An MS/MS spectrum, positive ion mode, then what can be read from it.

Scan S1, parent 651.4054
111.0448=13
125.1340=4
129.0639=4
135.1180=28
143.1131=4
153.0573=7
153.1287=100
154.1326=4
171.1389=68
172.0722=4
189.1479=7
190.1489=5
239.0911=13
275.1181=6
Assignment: Ion formula probably C36H59O10+. This scan alone may not settle the call. (p = 0.56). RT = 4.8 min.
Peaks:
m/z 111.0448 C6H7O2+
m/z 135.1180 C10H15+
m/z 153.1287 C10H17O+
m/z 171.1389 C10H19O2+
m/z 189.1479 C10H21O3+
m/z 239.0911 C12H15O5+

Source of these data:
Sample origin: Pseudomonas aeruginosa
Instrument: microTOF LC
Run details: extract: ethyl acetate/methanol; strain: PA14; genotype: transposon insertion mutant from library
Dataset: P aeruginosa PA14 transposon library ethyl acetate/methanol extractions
